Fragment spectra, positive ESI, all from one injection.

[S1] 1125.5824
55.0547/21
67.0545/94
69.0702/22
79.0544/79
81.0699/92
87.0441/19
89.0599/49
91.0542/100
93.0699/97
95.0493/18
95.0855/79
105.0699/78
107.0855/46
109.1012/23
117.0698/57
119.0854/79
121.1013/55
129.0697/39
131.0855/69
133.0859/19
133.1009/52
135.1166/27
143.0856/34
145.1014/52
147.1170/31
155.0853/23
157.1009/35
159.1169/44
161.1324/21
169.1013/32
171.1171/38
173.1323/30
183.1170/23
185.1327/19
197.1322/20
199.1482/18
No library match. No confident formula. By mass alone: 173.1323 C13H17+, 171.1171 C13H15+, 169.1013 C13H13+, 161.1324 C12H17+, 159.1169 C12H15+, 157.1009 C12H13+, 155.0853 C12H11+, 147.1170 C11H15+, 145.1014 C11H13+, 143.0856 C11H11+, 135.1166 C10H15+, 133.1009 C10H13+, 133.0859 C6H13O3+, 131.0855 C10H11+, 129.0697 C10H9+, 121.1013 C9H13+, 119.0854 C9H11+, 117.0698 C9H9+, 109.1012 C8H13+, 107.0855 C8H11+, 105.0699 C8H9+, 95.0855 C7H11+, 95.0493 C6H7O+, 93.0699 C7H9+, 91.0542 C7H7+, 89.0599 C4H9O2+, 87.0441 C4H7O2+, 81.0699 C6H9+, 79.0544 C6H7+, 69.0702 C5H9+, 67.0545 C5H7+, 55.0547 C4H7+. Commonly read as 133.0859 (polyethylene glycol unit), 91.0542 (benzyl or tropylium), 89.0599 (polyethylene glycol unit), though other structures fit. Eluted at 457 s.

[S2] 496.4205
57.0703/25 (C4H9+)
69.0702/4
71.0858/25 (C5H11+)
73.0650/6 (C4H9O+)
83.0856/4
84.0809/3
85.1012/18 (C6H13+)
87.0440/2
89.0597/100
97.1012/5 (C7H13+)
99.1166/2
107.0703/2
111.1170/3
117.0910/3
133.0859/44
177.1121/12
283.1746/8 (C12H27O7+)
285.2781/4
447.3472/4
479.3938/8 (C26H55O7+ (loss of NH3))
Tentatively 3,6,9,12,15,18-Hexaoxadotriacontan-1-ol, CCCCCCCCCCCCCCOCCOCCOCCOCCOCCOCCO or a related isomer (C26H54O7, [M+NH4]+). Eluted at 458 s.
Chance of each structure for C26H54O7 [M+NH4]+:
3,6,9,12,15,18-Hexaoxadotriacontan-1-ol, CCCCCCCCCCCCCCOCCOCCOCCOCCOCCOCCO 58%
not listed 42%

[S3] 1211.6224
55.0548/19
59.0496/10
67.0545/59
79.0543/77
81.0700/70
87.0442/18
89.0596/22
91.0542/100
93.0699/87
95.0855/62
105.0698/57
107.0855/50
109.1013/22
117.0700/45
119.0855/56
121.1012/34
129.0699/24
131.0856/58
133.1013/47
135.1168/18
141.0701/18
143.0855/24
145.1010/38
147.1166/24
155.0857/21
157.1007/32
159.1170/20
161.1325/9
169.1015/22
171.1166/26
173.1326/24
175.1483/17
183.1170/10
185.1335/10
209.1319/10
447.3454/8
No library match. No confident formula. By mass alone: 173.1326 C13H17+, 171.1166 C13H15+, 169.1015 C13H13+, 161.1325 C12H17+, 159.1170 C12H15+, 157.1007 C12H13+, 155.0857 C12H11+, 147.1166 C11H15+, 145.1010 C11H13+, 143.0855 C11H11+, 141.0701 C11H9+, 135.1168 C10H15+, 133.1013 C10H13+, 131.0856 C10H11+, 129.0699 C10H9+, 121.1012 C9H13+, 119.0855 C9H11+, 117.0700 C9H9+, 109.1013 C8H13+, 107.0855 C8H11+, 105.0698 C8H9+, 95.0855 C7H11+, 93.0699 C7H9+, 91.0542 C7H7+, 89.0596 C4H9O2+, 87.0442 C4H7O2+, 81.0700 C6H9+, 79.0543 C6H7+, 67.0545 C5H7+, 59.0496 C3H7O+, 55.0548 C4H7+. Commonly read as 91.0542 (benzyl or tropylium), 89.0596 (polyethylene glycol unit), though other structures fit. Eluted at 459 s.

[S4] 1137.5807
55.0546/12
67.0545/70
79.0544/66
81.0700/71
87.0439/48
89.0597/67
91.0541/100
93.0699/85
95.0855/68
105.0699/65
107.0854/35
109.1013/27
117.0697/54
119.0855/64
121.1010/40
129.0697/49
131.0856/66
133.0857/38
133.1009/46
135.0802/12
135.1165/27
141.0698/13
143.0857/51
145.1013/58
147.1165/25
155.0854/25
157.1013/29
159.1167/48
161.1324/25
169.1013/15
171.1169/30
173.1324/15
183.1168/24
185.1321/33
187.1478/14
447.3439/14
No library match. No confident formula. By mass alone: 173.1324 C13H17+, 171.1169 C13H15+, 169.1013 C13H13+, 161.1324 C12H17+, 159.1167 C12H15+, 157.1013 C12H13+, 155.0854 C12H11+, 147.1165 C11H15+, 145.1013 C11H13+, 143.0857 C11H11+, 141.0698 C11H9+, 135.1165 C10H15+, 133.1009 C10H13+, 131.0856 C10H11+, 129.0697 C10H9+, 121.1010 C9H13+, 119.0855 C9H11+, 117.0697 C9H9+, 109.1013 C8H13+, 107.0854 C8H11+, 105.0699 C8H9+, 95.0855 C7H11+, 93.0699 C7H9+, 91.0541 C7H7+, 89.0597 C4H9O2+, 87.0439 C4H7O2+, 81.0700 C6H9+, 79.0544 C6H7+, 67.0545 C5H7+, 55.0546 C4H7+. Commonly read as 91.0541 (benzyl or tropylium), 89.0597 (polyethylene glycol unit), though other structures fit. Eluted at 460 s.

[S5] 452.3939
57.0703/22 (C4H9+)
69.0702/4
71.0858/25 (C5H11+)
73.0650/5 (C4H9O+)
83.0856/4 (C6H11+)
85.1012/16 (C6H13+)
89.0597/100
90.0631/2
97.1011/6 (C7H13+)
98.9841/8
107.0703/2
111.1168/3
133.0859/52
151.0966/3
177.1122/9
195.1226/2
239.1489/16 (C10H23O6+)
285.2781/3
435.3676/14 (C24H51O6+ (loss of NH3))
447.3472/4
Tentatively CCCCCCCCCCCCCCOCCOCCOCCOCCOCCO or a related isomer (C24H50O6, [M+NH4]+). Eluted at 460 s.
Chance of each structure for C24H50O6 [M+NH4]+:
CCCCCCCCCCCCCCOCCOCCOCCOCCOCCO 55%
not listed 45%

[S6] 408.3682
57.0703/26 (C4H9+)
69.0703/4 (C5H9+)
71.0858/25 (C5H11+)
73.0651/4
81.0701/2
83.0856/3
85.1013/17 (C6H13+)
89.0597/100
97.1011/5 (C7H13+)
99.1169/2
107.0702/6 (C4H11O3+)
133.0859/36
151.0965/6 (C6H15O4+)
177.1122/8
195.1227/29 (C8H19O5+)
349.2713/2
391.3421/21 (C22H47O5+ (loss of NH3))
392.3440/3
Tentatively 2-[2-[2-(2-tetradecoxyethoxy)ethoxy]ethoxy]ethanol, CCCCCCCCCCCCCCOCCOCCOCCOCCO or a related isomer (C22H46O5, [M+NH4]+). Eluted at 462 s.
Chance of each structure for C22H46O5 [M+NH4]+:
2-[2-[2-(2-tetradecoxyethoxy)ethoxy]ethoxy]ethanol, CCCCCCCCCCCCCCOCCOCCOCCOCCO 69%
not listed 31%

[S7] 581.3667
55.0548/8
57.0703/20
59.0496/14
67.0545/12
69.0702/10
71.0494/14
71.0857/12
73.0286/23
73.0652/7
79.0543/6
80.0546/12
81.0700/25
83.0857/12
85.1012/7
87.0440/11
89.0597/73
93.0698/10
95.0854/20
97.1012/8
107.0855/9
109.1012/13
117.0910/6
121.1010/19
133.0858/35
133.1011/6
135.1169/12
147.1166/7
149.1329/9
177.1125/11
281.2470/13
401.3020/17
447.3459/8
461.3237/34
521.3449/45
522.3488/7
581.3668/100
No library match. Formula candidates: C32H53O9+ 0.79. Under C32H53O9+: assigned ions: 521.3449 C30H49O7+, 461.3237 C28H45O5+, 447.3459 C28H47O4+, 281.2470 C18H33O2+, 149.1329 C11H17+, 147.1166 C11H15+, 135.1169 C10H15+, 133.1011 C10H13+, 121.1010 C9H13+, 117.0910 C6H13O2+, 109.1012 C8H13+, 107.0855 C8H11+, 97.1012 C7H13+, 95.0854 C7H11+, 93.0698 C7H9+, 87.0440 C4H7O2+, 85.1012 C6H13+, 83.0857 C6H11+, 81.0700 C6H9+, 79.0543 C6H7+, 73.0652 C4H9O+, 73.0286 C3H5O2+, 71.0857 C5H11+, 71.0494 C4H7O+, 69.0702 C5H9+, 67.0545 C5H7+, 59.0496 C3H7O+, 57.0703 C4H9+, 55.0548 C4H7+. Precursor loses C2H4O2 to 521.3449, C6H12O6 to 401.3020. Eluted at 462 s.

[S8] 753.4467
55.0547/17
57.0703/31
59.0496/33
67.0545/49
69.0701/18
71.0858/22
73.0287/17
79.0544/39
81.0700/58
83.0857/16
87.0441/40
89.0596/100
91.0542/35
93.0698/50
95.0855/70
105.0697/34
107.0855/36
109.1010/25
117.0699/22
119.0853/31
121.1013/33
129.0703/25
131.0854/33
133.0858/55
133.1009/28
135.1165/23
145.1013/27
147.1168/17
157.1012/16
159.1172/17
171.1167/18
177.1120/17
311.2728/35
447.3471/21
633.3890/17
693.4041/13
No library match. Formula candidates: C33H69O18+ 0.30. By mass alone: 171.1167 C13H15+, 159.1172 C12H15+, 157.1012 C12H13+, 147.1168 C11H15+, 145.1013 C11H13+, 135.1165 C10H15+, 133.1009 C10H13+, 133.0858 C6H13O3+, 131.0854 C10H11+, 129.0703 C10H9+, 121.1013 C9H13+, 119.0853 C9H11+, 117.0699 C9H9+, 109.1010 C8H13+, 107.0855 C8H11+, 105.0697 C8H9+, 95.0855 C7H11+, 93.0698 C7H9+, 91.0542 C7H7+, 89.0596 C4H9O2+, 87.0441 C4H7O2+, 83.0857 C6H11+, 81.0700 C6H9+, 79.0544 C6H7+, 73.0287 C3H5O2+, 71.0858 C5H11+, 69.0701 C5H9+, 67.0545 C5H7+, 59.0496 C3H7O+, 57.0703 C4H9+, 55.0547 C4H7+. Commonly read as 133.0858 (polyethylene glycol unit), 91.0542 (benzyl or tropylium), 89.0596 (polyethylene glycol unit), though other structures fit. Eluted at 463 s.

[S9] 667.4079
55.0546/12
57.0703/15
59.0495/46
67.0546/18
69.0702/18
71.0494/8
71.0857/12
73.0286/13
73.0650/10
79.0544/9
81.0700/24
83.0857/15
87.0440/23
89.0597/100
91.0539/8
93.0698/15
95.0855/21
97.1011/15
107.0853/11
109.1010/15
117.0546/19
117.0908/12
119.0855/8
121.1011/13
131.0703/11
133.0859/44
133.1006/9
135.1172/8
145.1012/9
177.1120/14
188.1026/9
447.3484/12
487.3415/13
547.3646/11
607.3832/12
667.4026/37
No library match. No confident formula. By mass alone: 145.1012 C11H13+, 135.1172 C10H15+, 133.1006 C10H13+, 133.0859 C6H13O3+, 131.0703 C6H11O3+, 121.1011 C9H13+, 119.0855 C9H11+, 117.0908 C6H13O2+, 117.0546 C5H9O3+, 109.1010 C8H13+, 107.0853 C8H11+, 97.1011 C7H13+, 95.0855 C7H11+, 93.0698 C7H9+, 91.0539 C7H7+, 89.0597 C4H9O2+, 87.0440 C4H7O2+, 83.0857 C6H11+, 81.0700 C6H9+, 79.0544 C6H7+, 73.0650 C4H9O+, 73.0286 C3H5O2+, 71.0857 C5H11+, 71.0494 C4H7O+, 69.0702 C5H9+, 67.0546 C5H7+, 59.0495 C3H7O+, 57.0703 C4H9+, 55.0546 C4H7+. Commonly read as 133.0859 (polyethylene glycol unit), 89.0597 (polyethylene glycol unit), though other structures fit. Eluted at 463 s.

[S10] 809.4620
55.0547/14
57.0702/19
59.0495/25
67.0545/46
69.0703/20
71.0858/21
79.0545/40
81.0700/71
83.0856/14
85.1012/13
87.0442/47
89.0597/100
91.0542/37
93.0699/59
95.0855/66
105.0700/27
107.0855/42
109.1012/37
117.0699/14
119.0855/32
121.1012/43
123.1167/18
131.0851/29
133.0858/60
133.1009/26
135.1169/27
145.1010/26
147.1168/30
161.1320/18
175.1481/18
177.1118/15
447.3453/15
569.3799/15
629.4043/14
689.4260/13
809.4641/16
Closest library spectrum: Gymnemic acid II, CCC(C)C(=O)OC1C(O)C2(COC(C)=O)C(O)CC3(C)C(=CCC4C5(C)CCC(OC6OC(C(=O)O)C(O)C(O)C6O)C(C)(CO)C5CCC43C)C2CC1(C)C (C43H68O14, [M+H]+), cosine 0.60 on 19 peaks; too weak to name it. No confident formula. By mass alone: 161.1320 C12H17+, 147.1168 C11H15+, 145.1010 C11H13+, 135.1169 C10H15+, 133.1009 C10H13+, 133.0858 C6H13O3+, 131.0851 C10H11+, 123.1167 C9H15+, 121.1012 C9H13+, 119.0855 C9H11+, 117.0699 C9H9+, 109.1012 C8H13+, 107.0855 C8H11+, 105.0700 C8H9+, 95.0855 C7H11+, 93.0699 C7H9+, 91.0542 C7H7+, 89.0597 C4H9O2+, 87.0442 C4H7O2+, 85.1012 C6H13+, 83.0856 C6H11+, 81.0700 C6H9+, 79.0545 C6H7+, 71.0858 C5H11+, 69.0703 C5H9+, 67.0545 C5H7+, 59.0495 C3H7O+, 57.0702 C4H9+, 55.0547 C4H7+. Commonly read as 133.0858 (polyethylene glycol unit), 91.0542 (benzyl or tropylium), 89.0597 (polyethylene glycol unit), though other structures fit. Eluted at 464 s.

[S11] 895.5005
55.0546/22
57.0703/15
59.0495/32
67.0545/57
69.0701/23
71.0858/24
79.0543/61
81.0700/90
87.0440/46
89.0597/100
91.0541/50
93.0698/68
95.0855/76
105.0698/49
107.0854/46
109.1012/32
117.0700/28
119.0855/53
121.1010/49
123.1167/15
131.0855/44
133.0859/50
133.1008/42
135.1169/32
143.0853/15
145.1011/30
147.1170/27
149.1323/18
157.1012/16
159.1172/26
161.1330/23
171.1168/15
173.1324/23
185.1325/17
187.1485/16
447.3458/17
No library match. No confident formula. By mass alone: 173.1324 C13H17+, 171.1168 C13H15+, 161.1330 C12H17+, 159.1172 C12H15+, 157.1012 C12H13+, 149.1323 C11H17+, 147.1170 C11H15+, 145.1011 C11H13+, 143.0853 C11H11+, 135.1169 C10H15+, 133.1008 C10H13+, 133.0859 C6H13O3+, 131.0855 C10H11+, 123.1167 C9H15+, 121.1010 C9H13+, 119.0855 C9H11+, 117.0700 C9H9+, 109.1012 C8H13+, 107.0854 C8H11+, 105.0698 C8H9+, 95.0855 C7H11+, 93.0698 C7H9+, 91.0541 C7H7+, 89.0597 C4H9O2+, 87.0440 C4H7O2+, 81.0700 C6H9+, 79.0543 C6H7+, 71.0858 C5H11+, 69.0701 C5H9+, 67.0545 C5H7+, 59.0495 C3H7O+, 57.0703 C4H9+, 55.0546 C4H7+. Commonly read as 133.0859 (polyethylene glycol unit), 91.0541 (benzyl or tropylium), 89.0597 (polyethylene glycol unit), though other structures fit. Eluted at 465 s.

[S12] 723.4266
55.0548/10 (C4H7+)
57.0340/13 (C3H5O+)
57.0703/15 (C4H9+)
59.0495/100 (C3H7O+)
67.0546/22 (C5H7+)
69.0701/14 (C5H9+)
71.0857/14 (C5H11+)
73.0288/10 (C3H5O2+)
73.0653/9 (C4H9O+)
79.0541/13 (C6H7+)
81.0700/37 (C6H9+)
83.0855/13 (C6H11+)
87.0441/36 (C4H7O2+)
89.0597/89 (C4H9O2+)
91.0544/11 (C7H7+)
93.0698/23 (C7H9+)
95.0855/40 (C7H11+)
105.0699/12 (C8H9+)
107.0854/18 (C8H11+)
109.1011/21 (C8H13+)
117.0908/19 (C6H13O2+)
119.0855/12 (C9H11+)
121.0649/10 (C8H9O+)
121.1011/20 (C9H13+)
131.0701/45 (C6H11O3+)
133.0858/43 (C6H13O3+)
133.1012/12 (C10H13+)
135.1165/19 (C10H15+)
177.1116/15 (C8H17O4+)
423.3230/9
447.3481/9 (C28H47O4+)
483.3452/22 (C31H47O4+)
543.3683/26 (C33H51O6+)
603.3865/20 (C35H55O8+)
663.4075/20 (C37H59O10+ (loss of C2H4O2))
723.4277/41 (precursor)
Ion formula probably C39H63O12+. A better scan would help confirm this. Eluted at 465 s.

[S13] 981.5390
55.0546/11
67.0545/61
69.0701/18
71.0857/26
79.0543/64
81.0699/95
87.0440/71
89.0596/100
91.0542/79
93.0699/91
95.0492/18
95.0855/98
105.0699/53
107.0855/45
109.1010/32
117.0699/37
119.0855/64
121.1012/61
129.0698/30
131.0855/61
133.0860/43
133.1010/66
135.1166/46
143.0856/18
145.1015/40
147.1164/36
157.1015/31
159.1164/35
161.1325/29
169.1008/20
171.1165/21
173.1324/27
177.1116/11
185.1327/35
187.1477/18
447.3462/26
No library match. No confident formula. By mass alone: 173.1324 C13H17+, 171.1165 C13H15+, 169.1008 C13H13+, 161.1325 C12H17+, 159.1164 C12H15+, 157.1015 C12H13+, 147.1164 C11H15+, 145.1015 C11H13+, 143.0856 C11H11+, 135.1166 C10H15+, 133.1010 C10H13+, 133.0860 C6H13O3+, 131.0855 C10H11+, 129.0698 C10H9+, 121.1012 C9H13+, 119.0855 C9H11+, 117.0699 C9H9+, 109.1010 C8H13+, 107.0855 C8H11+, 105.0699 C8H9+, 95.0855 C7H11+, 95.0492 C6H7O+, 93.0699 C7H9+, 91.0542 C7H7+, 89.0596 C4H9O2+, 87.0440 C4H7O2+, 81.0699 C6H9+, 79.0543 C6H7+, 71.0857 C5H11+, 69.0701 C5H9+, 67.0545 C5H7+, 55.0546 C4H7+. Commonly read as 133.0860 (polyethylene glycol unit), 91.0542 (benzyl or tropylium), 89.0596 (polyethylene glycol unit), though other structures fit. Eluted at 466 s.

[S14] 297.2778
55.0547/29 (C4H7+)
57.0703/63 (C4H9+)
67.0545/34 (C5H7+)
69.0701/100 (C5H9+)
71.0857/50 (C5H11+)
79.0543/19 (C6H7+)
81.0699/86 (C6H9+)
83.0856/87 (C6H11+)
85.1012/30 (C6H13+)
93.0698/49 (C7H9+)
95.0854/93 (C7H11+)
97.0647/36 (C6H9O+)
97.1011/91 (C7H13+)
107.0854/52 (C8H11+)
109.1011/50 (C8H13+)
111.0803/28 (C7H11O+)
111.1167/41 (C8H15+)
121.1011/87 (C9H13+)
123.1167/27 (C9H15+)
125.0960/22 (C8H13O+)
125.1323/11 (C9H17+)
135.1167/98 (C10H15+)
137.1324/14 (C10H17+)
139.1117/19 (C9H15O+)
149.1324/61 (C11H17+)
151.1481/13 (C11H19+)
153.1273/15 (C10H17O+)
163.1480/35 (C12H19+)
165.1635/11 (C12H21+)
167.1431/10 (C11H19O+)
177.1636/22
181.1584/8 (C12H21O+)
191.1792/16
247.2417/99 (C18H31+ (loss of CH6O2))
265.2521/62 (C18H33O+ (loss of CH4O))
297.2783/8 (precursor)
Tentatively the lipid FA 18:1 methyl ester (C19H36O2, [M+H]+). Eluted at 466 s.

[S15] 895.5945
59.0496/20 (C3H7O+)
67.0545/72 (C5H7+)
69.0702/20 (C5H9+)
71.0859/18 (C5H11+)
79.0544/50 (C6H7+)
81.0700/97 (C6H9+)
85.1014/19 (C6H13+)
87.0441/49 (C4H7O2+)
89.0597/100 (C4H9O2+)
91.0541/60 (C7H7+)
93.0698/71 (C7H9+)
95.0855/94 (C7H11+)
105.0699/56 (C8H9+)
107.0855/47 (C8H11+)
109.1011/35 (C8H13+)
117.0700/27 (C9H9+)
119.0855/42 (C9H11+)
121.1011/57 (C9H13+)
123.1167/14 (C9H15+)
131.0854/43 (C10H11+)
133.0860/50 (C6H13O3+)
133.1011/46 (C10H13+)
135.1166/38 (C10H15+)
143.0855/15 (C11H11+)
145.1014/41 (C11H13+)
147.1166/33 (C11H15+)
149.1330/18 (C11H17+)
157.1017/17 (C12H13+)
159.1169/29 (C12H15+)
161.1320/22 (C12H17+)
171.1159/22 (C13H15+)
173.1328/20 (C13H17+)
175.1483/19 (C13H19+)
187.1479/17 (C14H19+)
447.3471/16 (C28H47O4+)
895.5965/20 (precursor)
Tentatively CCCCCCCCCCCCCCCC(=O)OCCOCCOCCOCCOCCOCCOCCOCCOCCOCCOCCOCCOCCOCCO or a related isomer (C44H88O16, [M+Na]+). This ion alone may not settle the call. Eluted at 467 s.

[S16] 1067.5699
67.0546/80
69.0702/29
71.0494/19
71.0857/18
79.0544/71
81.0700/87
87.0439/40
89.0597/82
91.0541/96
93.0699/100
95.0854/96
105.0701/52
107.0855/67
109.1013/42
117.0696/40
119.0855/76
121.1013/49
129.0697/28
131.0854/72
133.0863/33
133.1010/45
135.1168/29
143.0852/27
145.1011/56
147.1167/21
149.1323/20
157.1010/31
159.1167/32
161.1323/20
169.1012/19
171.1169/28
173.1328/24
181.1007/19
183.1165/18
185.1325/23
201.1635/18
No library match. No confident formula. By mass alone: 173.1328 C13H17+, 171.1169 C13H15+, 169.1012 C13H13+, 161.1323 C12H17+, 159.1167 C12H15+, 157.1010 C12H13+, 149.1323 C11H17+, 147.1167 C11H15+, 145.1011 C11H13+, 143.0852 C11H11+, 135.1168 C10H15+, 133.1010 C10H13+, 133.0863 C6H13O3+, 131.0854 C10H11+, 129.0697 C10H9+, 121.1013 C9H13+, 119.0855 C9H11+, 117.0696 C9H9+, 109.1013 C8H13+, 107.0855 C8H11+, 105.0701 C8H9+, 95.0854 C7H11+, 93.0699 C7H9+, 91.0541 C7H7+, 89.0597 C4H9O2+, 87.0439 C4H7O2+, 81.0700 C6H9+, 79.0544 C6H7+, 71.0857 C5H11+, 71.0494 C4H7O+, 69.0702 C5H9+, 67.0546 C5H7+. Commonly read as 133.0863 (polyethylene glycol unit), 91.0541 (benzyl or tropylium), 89.0597 (polyethylene glycol unit), though other structures fit. Eluted at 468 s.

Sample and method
Species: Homo sapiens
Acquired on: Q Exactive
Study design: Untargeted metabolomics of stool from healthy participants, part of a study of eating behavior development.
Material: stool
Clinical group: healthy
Extract: ethanol-water (9:1)
Method: C18 RP-UHPLC, Q Exactive, positive mode
Project: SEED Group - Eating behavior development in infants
Keywords: Metabolomics
